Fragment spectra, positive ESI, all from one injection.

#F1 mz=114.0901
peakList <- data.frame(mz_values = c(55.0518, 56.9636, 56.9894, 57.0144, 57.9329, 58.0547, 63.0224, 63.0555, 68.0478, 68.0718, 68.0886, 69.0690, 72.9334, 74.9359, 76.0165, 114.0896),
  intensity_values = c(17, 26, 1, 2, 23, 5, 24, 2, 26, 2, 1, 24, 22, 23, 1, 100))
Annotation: Ion formula probably C6H12NO+. Much of the strong signal is not assigned to this ion. Observed at 20.4 min.

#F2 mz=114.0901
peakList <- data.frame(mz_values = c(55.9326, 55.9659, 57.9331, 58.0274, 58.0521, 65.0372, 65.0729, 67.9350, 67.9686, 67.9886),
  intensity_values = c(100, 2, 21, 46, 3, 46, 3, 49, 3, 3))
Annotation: Ion formula probably C6H12NO+. This scan alone may not settle the call. Much of the strong signal is not assigned to this ion. Observed at 20.4 min.

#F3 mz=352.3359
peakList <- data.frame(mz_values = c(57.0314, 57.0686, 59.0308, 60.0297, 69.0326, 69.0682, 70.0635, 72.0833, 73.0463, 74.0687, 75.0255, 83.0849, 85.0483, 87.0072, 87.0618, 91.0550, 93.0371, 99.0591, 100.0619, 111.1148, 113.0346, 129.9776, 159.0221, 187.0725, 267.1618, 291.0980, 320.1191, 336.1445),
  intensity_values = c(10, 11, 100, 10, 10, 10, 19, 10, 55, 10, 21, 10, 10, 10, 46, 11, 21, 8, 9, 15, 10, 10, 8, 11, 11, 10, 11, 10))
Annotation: Low-mass fragments fit 87.0072 C3H3O3+, 83.0849 C6H11+, 70.0635 C4H8N+, 57.0686 C4H9+. Commonly read as 70.0635 (proline immonium), though other structures fit. Observed at 20.4 min.

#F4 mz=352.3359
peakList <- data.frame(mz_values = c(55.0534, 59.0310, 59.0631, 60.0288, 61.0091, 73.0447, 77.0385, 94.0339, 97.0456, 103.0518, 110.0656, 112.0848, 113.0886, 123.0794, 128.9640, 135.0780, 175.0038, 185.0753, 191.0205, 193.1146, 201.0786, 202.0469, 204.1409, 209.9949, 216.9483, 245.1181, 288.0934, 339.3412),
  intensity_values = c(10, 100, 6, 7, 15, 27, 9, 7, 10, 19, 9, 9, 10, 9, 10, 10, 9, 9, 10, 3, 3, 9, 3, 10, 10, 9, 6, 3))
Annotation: Low-mass fragments fit 77.0385 C6H5+, 55.0534 C4H7+. Observed at 20.5 min.

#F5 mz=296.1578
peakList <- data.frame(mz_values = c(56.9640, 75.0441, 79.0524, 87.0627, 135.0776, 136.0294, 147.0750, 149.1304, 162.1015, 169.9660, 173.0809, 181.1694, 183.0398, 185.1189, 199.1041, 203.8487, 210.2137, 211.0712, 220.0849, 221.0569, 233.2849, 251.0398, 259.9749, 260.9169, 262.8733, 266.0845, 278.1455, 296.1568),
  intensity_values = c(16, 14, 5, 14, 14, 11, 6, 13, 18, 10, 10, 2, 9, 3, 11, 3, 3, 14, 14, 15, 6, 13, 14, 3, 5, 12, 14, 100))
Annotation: Composition C14H22N3O4+; not identified further. This scan alone may not settle the call. Observed at 20.5 min.

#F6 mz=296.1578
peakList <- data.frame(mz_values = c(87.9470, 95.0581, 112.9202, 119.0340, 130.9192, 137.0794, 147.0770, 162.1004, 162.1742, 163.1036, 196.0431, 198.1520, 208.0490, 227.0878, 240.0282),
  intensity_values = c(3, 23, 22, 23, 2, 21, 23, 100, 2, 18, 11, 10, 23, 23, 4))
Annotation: C14H22N3O4+; most likely C14H21N3O4 as [M+H]+. No structure assigned. This scan alone may not settle the call. Confidence 0.72. Observed at 20.5 min.
Peak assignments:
- 137.0794 C5H13O4+ loss of C9H9N3
- 147.0770 C8H9N3+•
- 162.1004 C9H12N3+ loss of C5H10O4
- 227.0878 C9H13N3O4+•
Structure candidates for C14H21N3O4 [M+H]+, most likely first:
- Cc1cc2nc(N)n(CC(O)C(O)C(O)CO)c2cc1C (in silico) 16%
- other 84%

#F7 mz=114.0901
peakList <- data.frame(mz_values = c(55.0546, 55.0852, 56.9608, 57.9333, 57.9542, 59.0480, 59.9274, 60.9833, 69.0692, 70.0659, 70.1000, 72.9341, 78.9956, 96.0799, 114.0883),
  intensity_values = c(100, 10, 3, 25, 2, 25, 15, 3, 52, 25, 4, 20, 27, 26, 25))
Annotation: C6H12NO+; most likely C6H11NO as [M+H]+. No structure assigned. Confidence 0.85. Observed at 20.5 min.
Peak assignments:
- 55.0546 C4H7+ loss of C2H5NO
- 59.0480 C3H7O+ loss of C3H5N
- 69.0692 C5H9+ loss of CH3NO
- 96.0799 C6H10N+ loss of H2O
Structure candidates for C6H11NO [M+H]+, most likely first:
- Caprolactam, OC1=NCCCCC1 30%
- 2-methyl-1-nitrosopent-1-ene, CCCC(C)=CN=O 4%
- 1-(3-methylazetidin-2-yl)ethanone, CC(=O)C1NCC1C 3%
- Cyclohexanone oxime, ON=C1CCCCC1 3%
- other 60%

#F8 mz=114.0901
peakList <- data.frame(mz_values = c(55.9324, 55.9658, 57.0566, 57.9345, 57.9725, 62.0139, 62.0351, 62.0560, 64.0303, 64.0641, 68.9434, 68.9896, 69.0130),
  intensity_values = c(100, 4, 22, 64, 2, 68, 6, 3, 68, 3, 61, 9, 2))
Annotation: Ion formula probably C6H12NO+. This scan alone may not settle the call. Much of the strong signal is not assigned to this ion. Observed at 20.5 min.

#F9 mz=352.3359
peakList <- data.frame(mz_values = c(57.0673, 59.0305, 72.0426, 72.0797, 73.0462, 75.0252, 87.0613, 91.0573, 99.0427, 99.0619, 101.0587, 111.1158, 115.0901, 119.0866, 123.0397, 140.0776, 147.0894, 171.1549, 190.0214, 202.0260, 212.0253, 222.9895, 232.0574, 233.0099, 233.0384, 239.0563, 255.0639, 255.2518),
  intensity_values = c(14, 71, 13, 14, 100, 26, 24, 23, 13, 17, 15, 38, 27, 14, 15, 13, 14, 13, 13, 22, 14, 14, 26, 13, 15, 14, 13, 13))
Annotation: Low-mass fragments fit 111.1158 C8H15+, 72.0797 C4H10N+. Observed at 20.5 min.

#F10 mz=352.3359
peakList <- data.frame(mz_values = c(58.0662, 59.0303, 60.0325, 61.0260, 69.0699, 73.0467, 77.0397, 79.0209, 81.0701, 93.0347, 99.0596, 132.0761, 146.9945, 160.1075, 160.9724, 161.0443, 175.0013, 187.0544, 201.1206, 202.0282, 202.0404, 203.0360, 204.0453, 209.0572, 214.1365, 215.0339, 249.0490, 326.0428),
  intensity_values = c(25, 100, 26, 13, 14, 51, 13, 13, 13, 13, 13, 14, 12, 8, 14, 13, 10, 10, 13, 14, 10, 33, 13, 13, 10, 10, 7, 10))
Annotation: Low-mass fragments fit 81.0701 C6H9+, 69.0699 C5H9+. Observed at 20.6 min.

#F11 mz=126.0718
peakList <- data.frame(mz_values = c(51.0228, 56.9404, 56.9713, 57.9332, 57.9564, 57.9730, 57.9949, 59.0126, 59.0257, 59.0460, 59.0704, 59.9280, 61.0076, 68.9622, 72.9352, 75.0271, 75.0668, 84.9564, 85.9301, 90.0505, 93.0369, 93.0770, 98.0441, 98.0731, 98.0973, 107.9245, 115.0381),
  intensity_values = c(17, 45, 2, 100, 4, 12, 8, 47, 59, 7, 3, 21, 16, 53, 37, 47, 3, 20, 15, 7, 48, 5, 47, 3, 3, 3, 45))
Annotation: Reads as inorganic or metal-containing ion. This scan alone may not settle the call. Confidence 0.71. Observed at 20.6 min.

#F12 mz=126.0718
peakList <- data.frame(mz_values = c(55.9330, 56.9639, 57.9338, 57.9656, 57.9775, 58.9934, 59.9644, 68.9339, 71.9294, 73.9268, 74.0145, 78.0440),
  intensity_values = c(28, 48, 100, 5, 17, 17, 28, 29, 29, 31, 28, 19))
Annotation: Reads as inorganic or metal-containing ion. This scan alone may not settle the call. Confidence 0.69. Observed at 20.6 min.

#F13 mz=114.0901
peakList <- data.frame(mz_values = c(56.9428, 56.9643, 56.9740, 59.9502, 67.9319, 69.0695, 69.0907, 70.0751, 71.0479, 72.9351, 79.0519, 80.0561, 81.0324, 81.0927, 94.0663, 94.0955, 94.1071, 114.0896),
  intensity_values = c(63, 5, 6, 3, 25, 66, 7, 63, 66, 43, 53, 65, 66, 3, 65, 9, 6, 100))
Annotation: Ion formula probably C6H12NO+. Observed at 20.6 min.

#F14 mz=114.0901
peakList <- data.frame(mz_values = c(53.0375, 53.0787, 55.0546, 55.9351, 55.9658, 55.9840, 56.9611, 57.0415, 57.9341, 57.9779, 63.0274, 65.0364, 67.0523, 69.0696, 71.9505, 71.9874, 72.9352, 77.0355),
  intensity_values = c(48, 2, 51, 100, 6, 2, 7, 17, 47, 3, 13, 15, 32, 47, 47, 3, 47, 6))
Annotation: Ion formula probably C6H12NO+. Much of the strong signal is not assigned to this ion. Observed at 20.6 min.

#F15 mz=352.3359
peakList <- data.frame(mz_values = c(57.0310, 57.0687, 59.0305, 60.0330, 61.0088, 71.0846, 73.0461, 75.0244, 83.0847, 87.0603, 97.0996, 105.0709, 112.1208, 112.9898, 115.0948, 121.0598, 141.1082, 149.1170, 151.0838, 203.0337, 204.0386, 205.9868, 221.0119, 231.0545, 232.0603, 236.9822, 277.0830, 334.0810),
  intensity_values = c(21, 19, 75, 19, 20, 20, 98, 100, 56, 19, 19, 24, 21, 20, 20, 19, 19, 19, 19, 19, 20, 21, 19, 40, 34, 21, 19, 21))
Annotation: Low-mass fragments fit 149.1170 C7H17O3+, 97.0996 C7H13+, 83.0847 C6H11+, 71.0846 C5H11+, 57.0687 C4H9+. Observed at 20.6 min.

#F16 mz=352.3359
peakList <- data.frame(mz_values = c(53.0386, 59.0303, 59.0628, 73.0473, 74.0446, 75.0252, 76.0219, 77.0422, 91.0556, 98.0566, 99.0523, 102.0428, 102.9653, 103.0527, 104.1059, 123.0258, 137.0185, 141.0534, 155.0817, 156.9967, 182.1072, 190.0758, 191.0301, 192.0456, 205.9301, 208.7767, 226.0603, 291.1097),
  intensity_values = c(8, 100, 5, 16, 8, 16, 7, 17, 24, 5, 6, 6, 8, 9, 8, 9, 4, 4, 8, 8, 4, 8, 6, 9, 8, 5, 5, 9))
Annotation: Low-mass fragments fit 104.1059 C5H14NO+, 103.0527 C8H7+, 53.0386 C4H5+. Observed at 20.6 min.

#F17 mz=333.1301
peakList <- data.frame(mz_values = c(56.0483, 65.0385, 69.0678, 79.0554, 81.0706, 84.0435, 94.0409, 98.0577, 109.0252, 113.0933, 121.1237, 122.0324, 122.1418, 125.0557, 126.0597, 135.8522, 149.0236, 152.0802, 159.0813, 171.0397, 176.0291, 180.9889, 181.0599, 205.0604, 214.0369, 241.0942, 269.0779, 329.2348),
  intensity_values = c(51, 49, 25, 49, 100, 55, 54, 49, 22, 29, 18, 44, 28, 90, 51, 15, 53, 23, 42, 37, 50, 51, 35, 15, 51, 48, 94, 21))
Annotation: Ion formula probably C18H21O6+. This scan alone may not settle the call. Much of the strong signal is not assigned to this ion. Observed at 20.7 min.

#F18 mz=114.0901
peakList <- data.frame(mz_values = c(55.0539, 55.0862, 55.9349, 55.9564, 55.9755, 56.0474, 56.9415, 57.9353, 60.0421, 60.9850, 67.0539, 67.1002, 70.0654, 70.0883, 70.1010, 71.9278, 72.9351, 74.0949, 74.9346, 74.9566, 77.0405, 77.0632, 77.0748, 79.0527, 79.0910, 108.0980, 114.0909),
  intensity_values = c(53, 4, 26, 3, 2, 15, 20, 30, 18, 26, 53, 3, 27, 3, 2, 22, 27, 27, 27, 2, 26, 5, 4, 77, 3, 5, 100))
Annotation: C6H12NO+; most likely C6H11NO as [M+H]+. No structure assigned. Confidence 0.86. Observed at 20.7 min.
Peak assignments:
- 55.0539 C4H7+ loss of C2H5NO
- 67.0539 C5H7+ loss of CH5NO
- 70.0654 C4H8N+ loss of C2H4O
- 79.0527 C6H7+ loss of H2O + NH3
- 114.0909 C6H12NO+ (precursor)

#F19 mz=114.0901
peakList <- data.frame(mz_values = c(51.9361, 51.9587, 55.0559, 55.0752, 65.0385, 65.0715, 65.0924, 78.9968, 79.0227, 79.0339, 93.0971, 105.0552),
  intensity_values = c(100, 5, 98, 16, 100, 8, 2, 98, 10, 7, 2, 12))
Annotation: Composition C6H12NO+; not identified further. This scan alone may not settle the call. Much of the strong signal is not assigned to this ion. Observed at 20.7 min.

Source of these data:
Organism or sample type: Brachypodium distachyon
Instrument: 6520 Quadrupole Time-of-Flight LC/MS
Study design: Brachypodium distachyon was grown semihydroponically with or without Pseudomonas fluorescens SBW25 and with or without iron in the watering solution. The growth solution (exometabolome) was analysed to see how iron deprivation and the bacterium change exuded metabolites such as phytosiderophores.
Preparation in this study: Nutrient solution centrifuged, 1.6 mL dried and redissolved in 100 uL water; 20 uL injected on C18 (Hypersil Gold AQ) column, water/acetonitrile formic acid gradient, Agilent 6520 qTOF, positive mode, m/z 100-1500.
Material: plant growth solution
Strain: Bd21 and SBW25
Study: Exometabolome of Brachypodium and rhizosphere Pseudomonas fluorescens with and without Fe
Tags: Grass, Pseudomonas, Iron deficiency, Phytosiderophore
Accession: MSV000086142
